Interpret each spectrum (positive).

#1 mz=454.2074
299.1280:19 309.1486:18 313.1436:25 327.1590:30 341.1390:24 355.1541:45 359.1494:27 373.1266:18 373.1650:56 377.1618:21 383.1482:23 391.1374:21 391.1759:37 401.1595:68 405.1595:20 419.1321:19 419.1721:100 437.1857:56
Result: C22H32NO9+; most likely C22H28O9 as [M+NH4]+. No structure assigned. Class: Prenol lipids. (p = 0.96). tR 5.6 min.
Peak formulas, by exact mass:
- 401.1595 C22H25O7+
- 391.1759 C21H27O7+
- 373.1650 C21H25O6+
- 359.1494 C20H23O6+
- 355.1541 C21H23O5+
- 341.1390 C20H21O5+
- 327.1590 C20H23O4+
- 313.1436 C19H21O4+
- 309.1486 C20H21O3+

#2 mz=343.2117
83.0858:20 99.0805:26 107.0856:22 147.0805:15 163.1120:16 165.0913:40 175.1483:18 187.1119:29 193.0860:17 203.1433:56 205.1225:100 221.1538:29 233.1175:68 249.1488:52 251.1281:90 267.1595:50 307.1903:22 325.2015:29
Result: Best ion formula, uncertain: C18H31O6+. (p = 0.81). tR 5.6 min.
Peak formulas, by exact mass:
- 325.2015 C18H29O5+
- 307.1903 C18H27O4+
- 267.1595 C15H23O4+
- 249.1488 C15H21O3+
- 221.1538 C14H21O2+
- 187.1119 C13H15O+
- 175.1483 C13H19+
- 165.0913 C10H13O2+
- 163.1120 C11H15O+
- 147.0805 C10H11O+
- 107.0856 C8H11+
- 99.0805 C6H11O+
- 83.0858 C6H11+

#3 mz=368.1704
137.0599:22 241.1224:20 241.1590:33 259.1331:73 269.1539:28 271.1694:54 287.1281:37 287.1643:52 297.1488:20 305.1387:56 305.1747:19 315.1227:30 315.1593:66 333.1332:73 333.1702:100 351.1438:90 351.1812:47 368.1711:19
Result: C18H26NO7+; most likely C18H22O7 as [M+NH4]+. No structure assigned. (p = 0.95). tR 5.7 min.
Peak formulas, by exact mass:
- 368.1711 precursor
- 351.1438 C18H23O7+
- 333.1332 C18H21O6+
- 315.1227 C18H19O5+
- 305.1387 C17H21O5+
- 287.1281 C17H19O4+
- 259.1331 C16H19O3+
- 241.1590 C17H21O+
- 241.1224 C16H17O2+
- 137.0599 C8H9O2+

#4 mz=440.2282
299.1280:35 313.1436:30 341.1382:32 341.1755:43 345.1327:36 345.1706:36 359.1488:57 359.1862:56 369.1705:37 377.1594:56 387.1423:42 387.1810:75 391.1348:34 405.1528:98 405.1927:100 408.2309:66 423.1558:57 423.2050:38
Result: C22H34NO8+; most likely C22H30O8 as [M+NH4]+. No structure assigned. (p = 0.95). tR 6.1 min.
Peak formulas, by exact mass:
- 387.1810 C22H27O6+
- 377.1594 C20H25O7+
- 369.1705 C22H25O5+
- 359.1862 C21H27O5+
- 359.1488 C20H23O6+
- 345.1706 C20H25O5+
- 345.1327 C19H21O6+
- 341.1755 C21H25O4+
- 341.1382 C20H21O5+
- 313.1436 C19H21O4+

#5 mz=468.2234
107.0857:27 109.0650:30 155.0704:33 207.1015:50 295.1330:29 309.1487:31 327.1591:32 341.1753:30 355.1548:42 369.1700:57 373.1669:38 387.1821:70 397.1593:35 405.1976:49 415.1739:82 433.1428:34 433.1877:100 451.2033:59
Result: Composition C23H34NO9+; not identified further. (p = 0.99). tR 6.1 min.
Peak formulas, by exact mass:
- 369.1700 C22H25O5+
- 355.1548 C21H23O5+
- 341.1753 C21H25O4+
- 327.1591 C20H23O4+
- 309.1487 C20H21O3+
- 207.1015 C12H15O3+
- 155.0704 C8H11O3+
- 109.0650 C7H9O+
- 107.0857 C8H11+

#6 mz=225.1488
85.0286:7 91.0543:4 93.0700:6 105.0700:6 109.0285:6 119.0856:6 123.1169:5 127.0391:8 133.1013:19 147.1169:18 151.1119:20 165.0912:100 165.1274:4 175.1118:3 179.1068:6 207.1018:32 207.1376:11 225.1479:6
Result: [M+H]+ of C13H20O3, probably Methyl jasmonate, CCC=CCC1C(=O)CCC1CC(=O)OC. (p = 0.72). tR 5.8 min.
Peak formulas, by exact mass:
- 225.1479 precursor
- 207.1376 C13H19O2+
- 179.1068 C11H15O2+
- 165.1274 C11H17O+ from *CC1CCC(=O)C1CC=CCC
- 165.0912 C10H13O2+
- 151.1119 C10H15O+ from *C1CCC(=O)C1CC=CCC
- 147.1169 C11H15+
- 127.0391 C6H7O3+
- 123.1169 C9H15+
- 119.0856 C9H11+
- 109.0285 C6H5O2+
- 105.0700 C8H9+
- 93.0700 C7H9+
- 91.0543 C7H7+
- 85.0286 C4H5O2+
Candidates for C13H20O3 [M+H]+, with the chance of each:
- Methyl jasmonate, CCC=CCC1C(=O)CCC1CC(=O)OC: 0.72
- C=C(C)C1CC=C(C)C(O)(CC(=O)OC)C1: 0.06
- C=C(C)C1CC=C(C)C(O)C1CC(=O)OC: 0.04
- not listed: 0.18

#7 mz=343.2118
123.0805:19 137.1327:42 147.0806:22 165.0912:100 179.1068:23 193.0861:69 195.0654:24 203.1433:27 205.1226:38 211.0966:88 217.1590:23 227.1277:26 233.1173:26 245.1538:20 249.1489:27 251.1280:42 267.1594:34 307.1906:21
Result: C18H31O6+; most likely C18H30O6 as [M+H]+. No structure assigned. (p = 0.80). tR 5.7 min.
Peak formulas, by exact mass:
- 307.1906 C18H27O4+
- 267.1594 C15H23O4+
- 249.1489 C15H21O3+
- 245.1538 C16H21O2+
- 227.1277 C12H19O4+
- 217.1590 C15H21O+
- 211.0966 C11H15O4+
- 179.1068 C11H15O2+
- 165.0912 C10H13O2+
- 147.0806 C10H11O+
- 137.1327 C10H17+
- 123.0805 C8H11O+

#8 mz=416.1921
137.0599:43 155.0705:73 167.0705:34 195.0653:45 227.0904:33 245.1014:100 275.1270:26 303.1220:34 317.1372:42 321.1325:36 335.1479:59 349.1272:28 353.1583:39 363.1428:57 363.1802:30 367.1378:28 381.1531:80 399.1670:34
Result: C19H30NO9+; most likely C19H26O9 as [M+NH4]+. No structure assigned. tR 5.4 min.

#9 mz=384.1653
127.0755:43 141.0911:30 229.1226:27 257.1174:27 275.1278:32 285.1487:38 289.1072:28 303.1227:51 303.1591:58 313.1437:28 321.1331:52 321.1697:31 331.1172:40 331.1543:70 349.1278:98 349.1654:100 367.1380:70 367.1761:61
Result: C18H26NO8+; most likely C18H22O8 as [M+NH4]+. No structure assigned. (p = 0.96). tR 5.4 min.
Peak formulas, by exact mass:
- 349.1278 C18H21O7+
- 331.1172 C18H19O6+
- 321.1331 C17H21O6+
- 303.1227 C17H19O5+
- 289.1072 C16H17O5+
- 275.1278 C16H19O4+
- 257.1174 C16H17O3+
- 229.1226 C15H17O2+
- 141.0911 C8H13O2+
- 127.0755 C7H11O2+

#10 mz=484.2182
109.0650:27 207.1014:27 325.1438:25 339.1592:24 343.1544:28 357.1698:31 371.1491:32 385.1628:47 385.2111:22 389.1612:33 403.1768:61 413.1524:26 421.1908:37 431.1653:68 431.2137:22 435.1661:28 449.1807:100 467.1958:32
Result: C23H34NO10+; most likely C23H30O10 as [M+NH4]+. No structure assigned. (p = 0.86). tR 5.7 min.
Peak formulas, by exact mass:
- 449.1807 C23H29O9+
- 435.1661 C22H27O9+
- 403.1768 C22H27O7+
- 371.1491 C21H23O6+
- 357.1698 C21H25O5+
- 343.1544 C20H23O5+
- 339.1592 C21H23O4+
- 325.1438 C20H21O4+
- 207.1014 C12H15O3+
- 109.0650 C7H9O+

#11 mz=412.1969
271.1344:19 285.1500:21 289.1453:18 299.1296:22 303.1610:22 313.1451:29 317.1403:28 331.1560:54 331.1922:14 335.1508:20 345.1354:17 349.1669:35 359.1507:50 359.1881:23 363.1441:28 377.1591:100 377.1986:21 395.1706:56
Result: C20H30NO8+; most likely C20H26O8 as [M+NH4]+. No structure assigned. tR 6.1 min.

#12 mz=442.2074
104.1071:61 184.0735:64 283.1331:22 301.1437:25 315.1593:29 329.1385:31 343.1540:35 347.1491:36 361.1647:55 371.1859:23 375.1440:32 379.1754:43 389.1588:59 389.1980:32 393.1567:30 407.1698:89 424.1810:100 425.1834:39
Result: Losses from the precursor: H2O + NH3 to 407.1698. Low-mass fragments fit 104.1071 C5H14NO+. Formula: undetermined. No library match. tR 6.1 min.

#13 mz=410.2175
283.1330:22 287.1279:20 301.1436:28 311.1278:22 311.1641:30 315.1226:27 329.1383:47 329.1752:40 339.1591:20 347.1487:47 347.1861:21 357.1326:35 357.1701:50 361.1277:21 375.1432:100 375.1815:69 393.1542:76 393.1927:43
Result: C21H32NO7+; most likely C21H28O7 as [M+NH4]+. No structure assigned. (p = 0.98). tR 6.0 min.
Peak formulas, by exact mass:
- 375.1815 C21H27O6+
- 357.1701 C21H25O5+
- 347.1861 C20H27O5+
- 347.1487 C19H23O6+
- 339.1591 C21H23O4+
- 329.1752 C20H25O4+
- 329.1383 C19H21O5+
- 315.1226 C18H19O5+
- 311.1641 C20H23O3+
- 311.1278 C19H19O4+
- 301.1436 C18H21O4+
- 283.1330 C18H19O3+

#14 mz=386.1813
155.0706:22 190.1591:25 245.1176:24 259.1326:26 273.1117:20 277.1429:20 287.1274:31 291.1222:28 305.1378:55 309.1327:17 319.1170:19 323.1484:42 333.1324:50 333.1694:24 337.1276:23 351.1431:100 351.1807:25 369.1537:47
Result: Composition C18H28NO8+; not identified further. (p = 1.00). tR 5.4 min.
Peak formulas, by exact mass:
- 337.1276 C17H21O7+
- 323.1484 C17H23O6+
- 319.1170 C17H19O6+
- 309.1327 C16H21O6+
- 305.1378 C17H21O5+
- 291.1222 C16H19O5+
- 287.1274 C17H19O4+
- 277.1429 C16H21O4+
- 273.1117 C16H17O4+
- 259.1326 C16H19O3+
- 245.1176 C15H17O3+
- 190.1591 C13H20N+
- 155.0706 C8H11O3+

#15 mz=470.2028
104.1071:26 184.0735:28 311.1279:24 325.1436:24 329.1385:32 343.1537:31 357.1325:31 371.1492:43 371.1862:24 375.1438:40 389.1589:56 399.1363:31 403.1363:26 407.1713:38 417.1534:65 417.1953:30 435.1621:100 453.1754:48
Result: Composition C22H32NO10+; not identified further. (p = 1.00). tR 5.4 min.
Peak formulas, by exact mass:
- 453.1754 C22H29O10+
- 407.1713 C21H27O8+
- 389.1589 C21H25O7+
- 375.1438 C20H23O7+
- 371.1492 C21H23O6+
- 343.1537 C20H23O5+
- 329.1385 C19H21O5+
- 325.1436 C20H21O4+
- 311.1279 C19H19O4+
- 184.0735 C9H12O4+•

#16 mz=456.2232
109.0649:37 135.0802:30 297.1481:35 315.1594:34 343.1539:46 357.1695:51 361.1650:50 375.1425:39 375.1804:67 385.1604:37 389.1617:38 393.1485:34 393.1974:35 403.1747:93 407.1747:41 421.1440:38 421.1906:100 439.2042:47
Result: C22H34NO9+; most likely C22H30O9 as [M+NH4]+. No structure assigned. (p = 0.97). tR 6.3 min.
Peak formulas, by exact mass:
- 403.1747 C22H27O7+
- 375.1804 C21H27O6+
- 361.1650 C20H25O6+
- 357.1695 C21H25O5+
- 343.1539 C20H23O5+
- 315.1594 C19H23O4+
- 297.1481 C19H21O3+
- 135.0802 C9H11O+
- 109.0649 C7H9O+

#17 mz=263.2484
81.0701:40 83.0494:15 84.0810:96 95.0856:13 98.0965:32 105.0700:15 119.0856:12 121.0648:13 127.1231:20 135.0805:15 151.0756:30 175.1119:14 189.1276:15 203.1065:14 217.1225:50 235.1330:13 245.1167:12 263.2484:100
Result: Low-mass fragments fit 127.1231 C7H15N2+, 119.0856 C9H11+, 105.0700 C8H9+, 98.0965 C6H12N+, 95.0856 C7H11+, 84.0810 C5H10N+, 81.0701 C6H9+. Formula: undetermined. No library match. tR 6.2 min.

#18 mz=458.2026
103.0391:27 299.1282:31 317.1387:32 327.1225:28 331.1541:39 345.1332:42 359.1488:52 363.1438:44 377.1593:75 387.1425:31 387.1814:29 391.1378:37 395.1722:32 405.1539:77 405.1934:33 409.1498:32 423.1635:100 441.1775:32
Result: C21H32NO10+; most likely C21H28O10 as [M+NH4]+. No structure assigned. (p = 0.98). tR 5.6 min.
Peak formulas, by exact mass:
- 409.1498 C20H25O9+
- 405.1539 C21H25O8+
- 377.1593 C20H25O7+
- 363.1438 C19H23O7+
- 359.1488 C20H23O6+
- 345.1332 C19H21O6+
- 331.1541 C19H23O5+
- 327.1225 C19H19O5+
- 317.1387 C18H21O5+
- 299.1282 C18H19O4+
- 103.0391 C4H7O3+

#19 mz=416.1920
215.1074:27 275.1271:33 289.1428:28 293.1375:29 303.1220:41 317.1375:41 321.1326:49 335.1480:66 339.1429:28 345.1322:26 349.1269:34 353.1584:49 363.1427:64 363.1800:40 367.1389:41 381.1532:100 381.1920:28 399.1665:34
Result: C19H30NO9+; most likely C19H26O9 as [M+NH4]+. No structure assigned. tR 5.6 min.

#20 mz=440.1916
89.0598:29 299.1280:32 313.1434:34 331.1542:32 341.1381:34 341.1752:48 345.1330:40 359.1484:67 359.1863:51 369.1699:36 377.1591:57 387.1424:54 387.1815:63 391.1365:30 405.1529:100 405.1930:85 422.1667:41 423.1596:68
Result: C21H30NO9+; most likely C21H26O9 as [M+NH4]+. No structure assigned. (p = 0.94). tR 5.8 min.
Peak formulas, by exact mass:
- 377.1591 C20H25O7+
- 359.1484 C20H23O6+
- 345.1330 C19H21O6+
- 341.1381 C20H21O5+
- 331.1542 C19H23O5+
- 313.1434 C19H21O4+
- 299.1280 C18H19O4+
- 89.0598 C4H9O2+

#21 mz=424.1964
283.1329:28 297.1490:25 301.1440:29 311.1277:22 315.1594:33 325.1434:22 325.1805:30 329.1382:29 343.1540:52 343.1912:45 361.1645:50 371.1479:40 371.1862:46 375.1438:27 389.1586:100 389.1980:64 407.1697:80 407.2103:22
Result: C21H30NO8+; most likely C21H26O8 as [M+NH4]+. No structure assigned. (p = 0.93). tR 6.5 min.
Peak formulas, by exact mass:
- 407.1697 C21H27O8+
- 375.1438 C20H23O7+
- 361.1645 C20H25O6+
- 343.1540 C20H23O5+
- 329.1382 C19H21O5+
- 325.1434 C20H21O4+
- 315.1594 C19H23O4+
- 311.1277 C19H19O4+
- 301.1440 C18H21O4+
- 297.1490 C19H21O3+
- 283.1329 C18H19O3+

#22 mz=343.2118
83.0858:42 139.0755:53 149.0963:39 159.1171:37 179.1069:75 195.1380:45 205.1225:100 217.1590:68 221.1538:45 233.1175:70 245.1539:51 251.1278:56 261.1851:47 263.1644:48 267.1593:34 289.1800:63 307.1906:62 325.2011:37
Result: C18H31O6+; most likely C18H30O6 as [M+H]+. No structure assigned. (p = 0.91). tR 5.5 min.
Peak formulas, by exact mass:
- 325.2011 C18H29O5+
- 307.1906 C18H27O4+
- 289.1800 C18H25O3+
- 267.1593 C15H23O4+
- 263.1644 C16H23O3+
- 261.1851 C17H25O2+
- 245.1539 C16H21O2+
- 221.1538 C14H21O2+
- 217.1590 C15H21O+
- 195.1380 C12H19O2+
- 179.1069 C11H15O2+
- 159.1171 C12H15+
- 149.0963 C10H13O+
- 139.0755 C8H11O2+
- 83.0858 C6H11+

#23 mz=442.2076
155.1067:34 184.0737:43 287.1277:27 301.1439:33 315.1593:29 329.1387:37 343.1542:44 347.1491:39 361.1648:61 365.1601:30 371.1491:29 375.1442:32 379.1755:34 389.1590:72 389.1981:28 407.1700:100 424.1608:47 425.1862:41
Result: Losses from the precursor: H2O + NH3 to 407.1700. Formula candidates: C21H32NO9+, score 0.62. Top candidate: [M+NH4]+ of C21H28O9. Assuming C21H32NO9+: fragment formulas: 407.1700 C21H27O8+, 389.1590 C21H25O7+, 379.1755 C20H27O7+, 375.1442 C20H23O7+, 371.1491 C21H23O6+, 365.1601 C19H25O7+, 361.1648 C20H25O6+, 347.1491 C19H23O6+, 343.1542 C20H23O5+, 329.1387 C19H21O5+, 315.1593 C19H23O4+, 301.1439 C18H21O4+, 155.1067 C9H15O2+. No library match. tR 5.8 min.

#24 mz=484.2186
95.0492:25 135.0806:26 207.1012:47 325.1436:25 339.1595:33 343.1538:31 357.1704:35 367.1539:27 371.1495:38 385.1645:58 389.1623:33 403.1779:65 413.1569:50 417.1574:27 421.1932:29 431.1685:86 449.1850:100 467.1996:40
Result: C23H34NO10+; most likely C23H30O10 as [M+NH4]+. No structure assigned. (p = 0.88). tR 5.5 min.
Peak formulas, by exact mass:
- 385.1645 C22H25O6+
- 371.1495 C21H23O6+
- 367.1539 C22H23O5+
- 357.1704 C21H25O5+
- 343.1538 C20H23O5+
- 339.1595 C21H23O4+
- 325.1436 C20H21O4+
- 207.1012 C12H15O3+
- 135.0806 C9H11O+
- 95.0492 C6H7O+

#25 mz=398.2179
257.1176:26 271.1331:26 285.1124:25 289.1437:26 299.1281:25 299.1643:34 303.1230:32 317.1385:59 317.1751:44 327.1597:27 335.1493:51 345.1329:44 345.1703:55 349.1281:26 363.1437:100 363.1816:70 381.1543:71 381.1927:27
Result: C20H32NO7+; most likely C20H28O7 as [M+NH4]+. No structure assigned. (p = 0.99). tR 6.0 min.
Peak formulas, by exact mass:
- 363.1816 C20H27O6+
- 345.1703 C20H25O5+
- 335.1493 C18H23O6+
- 327.1597 C20H23O4+
- 317.1751 C19H25O4+
- 317.1385 C18H21O5+
- 303.1230 C17H19O5+
- 299.1643 C19H23O3+
- 299.1281 C18H19O4+
- 289.1437 C17H21O4+
- 285.1124 C17H17O4+
- 271.1331 C17H19O3+

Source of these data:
Source given for the study: Ocean Environmental Samples
Acquired on: Q Exactive
Study design: Ocean environmental samples from a CCE P2107 cruise were analysed by LC-MS on a Q Exactive, with domoic acid and related toxin standards.
Method: Q Exactive
Setting: ocean, CCE P2107 cruise
Project: 220420 CCEP2107JA EnvMetabOrbi
Keywords: Ocean
